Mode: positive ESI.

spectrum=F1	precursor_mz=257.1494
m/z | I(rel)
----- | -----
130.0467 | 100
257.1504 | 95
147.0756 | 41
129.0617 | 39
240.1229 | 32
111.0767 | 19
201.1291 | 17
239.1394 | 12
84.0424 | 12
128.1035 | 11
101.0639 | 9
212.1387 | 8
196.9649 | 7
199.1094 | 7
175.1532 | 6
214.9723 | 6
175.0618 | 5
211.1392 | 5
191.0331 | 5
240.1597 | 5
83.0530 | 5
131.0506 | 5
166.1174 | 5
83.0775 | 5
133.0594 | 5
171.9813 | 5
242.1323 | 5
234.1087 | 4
Ion C12H21N2O4+, likely [M+H]+ of C12H20N2O4; structure open. RT 2.6 min.

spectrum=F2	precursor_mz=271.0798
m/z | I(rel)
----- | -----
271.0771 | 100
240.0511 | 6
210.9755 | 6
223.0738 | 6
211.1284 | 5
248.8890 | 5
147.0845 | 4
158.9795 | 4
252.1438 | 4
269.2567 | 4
Tentative composition C10H16NaO7+. This scan alone may not settle the call. RT 2.6 min.

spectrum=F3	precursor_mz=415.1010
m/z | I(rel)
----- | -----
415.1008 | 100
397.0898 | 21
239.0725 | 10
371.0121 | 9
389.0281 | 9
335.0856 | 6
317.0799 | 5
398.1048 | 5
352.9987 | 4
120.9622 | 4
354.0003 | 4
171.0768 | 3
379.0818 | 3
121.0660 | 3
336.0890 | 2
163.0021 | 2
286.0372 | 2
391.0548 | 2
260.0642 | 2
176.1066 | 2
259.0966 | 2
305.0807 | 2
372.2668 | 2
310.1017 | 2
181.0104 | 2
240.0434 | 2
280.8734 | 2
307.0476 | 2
Ion formula C19H20NaO9+; adduct and structure open. This ion alone may not settle the call. RT 2.7 min.

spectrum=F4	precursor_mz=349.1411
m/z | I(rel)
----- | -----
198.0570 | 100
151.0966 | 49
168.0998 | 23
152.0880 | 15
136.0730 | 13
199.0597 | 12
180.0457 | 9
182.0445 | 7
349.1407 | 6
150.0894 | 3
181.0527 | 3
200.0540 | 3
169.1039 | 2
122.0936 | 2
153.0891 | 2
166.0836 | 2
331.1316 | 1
Tentative composition C20H22NaO4+. This ion alone may not settle the call. Much of the strong signal is not assigned to this ion. RT 2.7 min.

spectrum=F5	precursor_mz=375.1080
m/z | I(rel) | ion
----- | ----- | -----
171.0786 | 100 | C12H11O+
172.0808 | 18 | 
375.1084 | 17 | precursor
211.0747 | 10 | C14H11O2+ (loss of C5H8O6)
311.0902 | 6 | C18H15O5+ (loss of CH2O2 + H2O)
213.0916 | 6 | C14H13O2+ (loss of C5H6O6)
141.0150 | 4 | 
265.0877 | 4 | 
293.0787 | 4 | 
217.0850 | 3 | 
183.0776 | 3 | 
212.0820 | 3 | 
198.0653 | 3 | 
237.0914 | 3 | 
283.0977 | 2 | 
294.0871 | 2 | 
239.0685 | 2 | 
240.0709 | 2 | 
195.0828 | 2 | 
197.0927 | 2 | 
249.0983 | 2 | 
277.0819 | 2 | 
247.0752 | 1 | 
282.0818 | 1 | 
145.0108 | 1 | 
149.0580 | 1 | 
247.0391 | 1 | 
85.0223 | 1 | 
Tentative composition C19H19O8+. (p = 0.67). RT 2.7 min.

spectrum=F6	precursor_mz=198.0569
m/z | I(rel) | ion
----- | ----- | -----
198.0562 | 100 | precursor
180.0455 | 40 | C9H10NOS+ (loss of H2O)
181.0508 | 19 | 
166.0665 | 18 | 
150.0902 | 13 | C9H12NO+ (loss of OS)
165.0235 | 10 | 
167.0742 | 9 | 
136.0559 | 6 | 
166.0315 | 3 | C8H8NOS+ (loss of CH4O)
182.0546 | 3 | 
183.0470 | 2 | 
163.0415 | 2 | 
167.0199 | 2 | 
184.0303 | 2 | 
148.0204 | 2 | C8H6NS+ (loss of CH6O2)
151.0751 | 2 | 
163.0752 | 2 | 
118.0638 | 1 | 
138.0590 | 1 | 
151.0912 | 1 | 
152.0835 | 1 | 
114.9646 | 1 | 
121.0722 | 1 | 
138.0331 | 1 | 
158.9607 | 1 | 
Tentative composition C9H12NO2S+. (p = 0.50). RT 2.7 min.

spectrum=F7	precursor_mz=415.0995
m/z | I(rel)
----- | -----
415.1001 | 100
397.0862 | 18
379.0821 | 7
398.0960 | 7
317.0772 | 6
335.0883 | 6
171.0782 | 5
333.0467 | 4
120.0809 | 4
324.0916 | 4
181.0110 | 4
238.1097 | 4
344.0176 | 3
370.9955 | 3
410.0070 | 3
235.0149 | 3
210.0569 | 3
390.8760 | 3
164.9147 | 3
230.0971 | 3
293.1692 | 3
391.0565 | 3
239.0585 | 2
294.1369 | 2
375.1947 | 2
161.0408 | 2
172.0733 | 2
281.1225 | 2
Losses from the precursor: H2O to 397.0862. By mass alone: 120.0809 C8H10N+. Commonly read as 120.0809 (phenylalanine immonium), though other structures fit. No confident formula. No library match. RT 2.7 min.

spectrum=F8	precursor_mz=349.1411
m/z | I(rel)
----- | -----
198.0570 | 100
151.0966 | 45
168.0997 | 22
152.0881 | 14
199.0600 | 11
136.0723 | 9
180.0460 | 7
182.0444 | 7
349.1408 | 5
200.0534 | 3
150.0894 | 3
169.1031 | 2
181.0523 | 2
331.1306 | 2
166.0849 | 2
Tentative composition C20H22NaO4+. This ion alone may not settle the call. Much of the strong signal is not assigned to this ion. RT 2.7 min.

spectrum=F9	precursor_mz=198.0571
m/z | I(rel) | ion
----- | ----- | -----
198.0564 | 100 | precursor
180.0468 | 34 | C9H10NOS+ (loss of H2O)
150.0911 | 7 | C9H12NO+ (loss of OS)
166.0686 | 7 | 
181.0383 | 6 | 
138.0632 | 4 | 
165.0214 | 4 | 
176.9726 | 4 | 
146.9584 | 4 | 
164.0144 | 4 | C8H6NOS+ (loss of CH6O)
152.0706 | 4 | C8H10NO2+ (loss of CH2S)
154.0633 | 3 | 
158.9320 | 3 | 
163.0411 | 3 | 
175.9948 | 3 | 
120.0713 | 3 | 
181.0626 | 3 | 
91.0505 | 3 | 
185.0255 | 3 | 
156.9578 | 3 | 
182.0470 | 3 | 
182.0831 | 3 | 
128.9462 | 2 | 
173.9781 | 2 | 
136.0516 | 2 | 
Ion C9H12NO2S+, likely [M+H]+ of C9H11NO2S; structure open. This scan alone may not settle the call. (p = 0.78). RT 2.8 min.

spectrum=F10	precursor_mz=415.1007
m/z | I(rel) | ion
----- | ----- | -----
239.0658 | 100 | C13H12NaO3+ (loss of C6H8O6)
415.0999 | 92 | precursor
199.0191 | 27 | C6H8NaO6+
240.0696 | 17 | 
122.0227 | 7 | 
283.1267 | 7 | C16H20NaO3+ (loss of C3O6)
236.0603 | 6 | 
181.0064 | 5 | 
253.1126 | 5 | 
274.1215 | 5 | 
413.1371 | 4 | 
236.2888 | 4 | 
260.1240 | 4 | 
259.0730 | 3 | 
325.0053 | 3 | 
217.0961 | 3 | 
224.0895 | 3 | 
240.1501 | 3 | 
247.0557 | 3 | 
277.1517 | 3 | 
240.1259 | 3 | 
292.1368 | 3 | 
348.0396 | 3 | 
413.2781 | 3 | 
175.0909 | 3 | 
310.0656 | 3 | 
308.1124 | 2 | 
187.1179 | 2 | 
Ion C19H20NaO9+, likely [M+Na]+ of C19H20O9; structure open. This ion alone may not settle the call. (p = 0.88). RT 2.8 min.

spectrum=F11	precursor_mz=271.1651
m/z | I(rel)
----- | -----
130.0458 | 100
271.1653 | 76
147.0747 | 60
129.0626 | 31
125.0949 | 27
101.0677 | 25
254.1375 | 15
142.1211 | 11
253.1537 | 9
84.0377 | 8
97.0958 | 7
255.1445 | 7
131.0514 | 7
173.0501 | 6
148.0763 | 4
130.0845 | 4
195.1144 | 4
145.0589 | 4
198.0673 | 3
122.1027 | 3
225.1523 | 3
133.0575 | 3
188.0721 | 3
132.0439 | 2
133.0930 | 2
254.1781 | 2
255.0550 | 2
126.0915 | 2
Ion formula C13H23N2O4+; adduct and structure open. This scan alone may not settle the call. RT 2.8 min.

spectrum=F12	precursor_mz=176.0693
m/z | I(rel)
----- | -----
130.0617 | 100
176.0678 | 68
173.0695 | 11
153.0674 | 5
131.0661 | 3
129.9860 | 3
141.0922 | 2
Ion formula C10H10NO2+; adduct and structure open. This scan alone may not settle the call. RT 2.8 min.

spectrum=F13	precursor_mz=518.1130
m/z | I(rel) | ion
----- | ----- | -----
518.1129 | 100 | precursor
324.0697 | 42 | 
342.0804 | 19 | C18H14ClFN3O+ (loss of C6H8O6)
326.0676 | 14 | 
325.0720 | 9 | 
343.0845 | 5 | 
344.0778 | 5 | 
203.0346 | 3 | 
297.0580 | 3 | C17H11ClFN2+
327.0713 | 1 | 
168.0667 | 1 | 
296.0520 | 1 | 
345.0808 | 1 | 
176.0244 | 1 | 
299.0561 | 1 | 
205.0331 | 1 | 
298.0576 | 1 | 
Tentatively 1-hydroxymidazolam beta-glucuronide, O=C(O)C1OC(OCc2ncc3n2-c2ccc(Cl)cc2C(c2ccccc2F)=NC3)C(O)C(O)C1O or a related isomer (C24H21ClFN3O7, [M+H]+). Likely class: Benzodiazepines. (p = 0.67). RT 2.8 min.
Candidates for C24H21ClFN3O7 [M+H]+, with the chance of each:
1-hydroxymidazolam beta-glucuronide, O=C(O)C1OC(OCc2ncc3n2-c2ccc(Cl)cc2C(c2ccccc2F)=NC3)C(O)C(O)C1O 0.67
4-hydroxymidazolam beta-glucuronide, Cc1ncc2n1-c1ccc(Cl)cc1C(c1ccccc1F)=NC2OC1OC(C(=O)O)C(O)C(O)C1O 0.05
not listed 0.28

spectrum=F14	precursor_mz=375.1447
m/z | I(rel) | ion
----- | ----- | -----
185.0943 | 100 | C13H13O+ (loss of C7H10O6)
313.0554 | 47 | 
171.0797 | 18 | C12H11O+
315.0506 | 16 | 
109.0382 | 11 | 
149.0574 | 11 | C9H9O2+
186.0985 | 10 | 
314.0620 | 7 | 
358.0536 | 6 | 
232.1060 | 5 | 
145.0474 | 5 | C6H9O4+
170.0721 | 4 | 
127.0369 | 4 | 
231.0969 | 4 | 
217.0174 | 4 | 
85.0234 | 4 | 
172.0824 | 3 | 
357.0463 | 3 | 
215.1095 | 3 | 
316.0568 | 3 | 
248.0332 | 3 | 
183.1124 | 3 | 
217.1126 | 3 | 
357.1360 | 3 | 
271.0304 | 3 | 
272.9713 | 2 | 
185.0227 | 2 | 
292.9059 | 2 | 
Tentative composition C20H23O7+. (p = 0.55). RT 2.8 min.

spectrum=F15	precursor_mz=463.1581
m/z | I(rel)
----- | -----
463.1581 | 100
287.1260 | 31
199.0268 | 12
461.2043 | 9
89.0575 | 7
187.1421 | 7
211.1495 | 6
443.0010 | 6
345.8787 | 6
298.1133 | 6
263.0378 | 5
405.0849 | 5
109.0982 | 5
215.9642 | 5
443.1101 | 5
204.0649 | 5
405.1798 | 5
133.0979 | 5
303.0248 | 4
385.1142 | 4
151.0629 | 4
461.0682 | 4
Tentative composition C21H28NaO10+. This scan alone may not settle the call. RT 2.9 min.

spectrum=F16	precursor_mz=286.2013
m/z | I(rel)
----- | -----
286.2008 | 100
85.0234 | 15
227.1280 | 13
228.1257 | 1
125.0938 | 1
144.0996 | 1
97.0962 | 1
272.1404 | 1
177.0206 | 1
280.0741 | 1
Ion formula C15H28NO4+; adduct and structure open. This scan alone may not settle the call. RT 2.9 min.

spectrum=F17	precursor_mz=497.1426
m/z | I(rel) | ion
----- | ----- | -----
321.1086 | 100 | C18H18NaO4+ (loss of C6H8O6)
322.1163 | 38 | 
497.1442 | 22 | precursor
494.2655 | 10 | 
249.1031 | 6 | 
199.0202 | 5 | C6H8NaO6+
323.1128 | 5 | C16H19O7+ (loss of C8H7NaO3)
158.9973 | 5 | 
313.1535 | 5 | C21H22NaO+ (loss of C3H4O9)
273.0546 | 5 | 
361.9868 | 4 | 
371.1476 | 4 | 
381.1498 | 4 | 
305.0525 | 4 | 
341.1127 | 4 | 
359.0428 | 4 | 
339.0204 | 3 | 
372.9727 | 3 | 
457.0372 | 3 | 
303.1589 | 3 | 
322.0440 | 3 | 
327.3392 | 3 | 
329.1818 | 3 | 
402.1606 | 3 | 
323.1776 | 3 | 
337.1046 | 3 | 
362.1488 | 3 | 
373.9759 | 3 | 
Ion C24H26NaO10+, likely [M+Na]+ of C24H26O10; structure open. This ion alone may not settle the call. (p = 0.90). RT 2.9 min.

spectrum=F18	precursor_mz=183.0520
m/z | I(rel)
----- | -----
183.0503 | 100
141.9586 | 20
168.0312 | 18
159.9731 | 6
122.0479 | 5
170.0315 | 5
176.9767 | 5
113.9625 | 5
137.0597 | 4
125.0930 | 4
Likely inorganic or metal-containing ion. This scan alone may not settle the call. (p = 0.78). RT 2.9 min.

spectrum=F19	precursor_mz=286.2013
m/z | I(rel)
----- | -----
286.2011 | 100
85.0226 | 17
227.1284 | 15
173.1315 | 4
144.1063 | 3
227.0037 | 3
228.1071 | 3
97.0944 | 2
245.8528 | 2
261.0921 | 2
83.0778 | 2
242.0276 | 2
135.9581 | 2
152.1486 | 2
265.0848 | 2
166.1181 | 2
Ion formula C15H28NO4+; adduct and structure open. This scan alone may not settle the call. RT 2.9 min.

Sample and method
Sample origin: Homo sapiens
Acquired on: maXis
Clinical group: healthy
Material: urine
Dataset: DrugMetabolism
MassIVE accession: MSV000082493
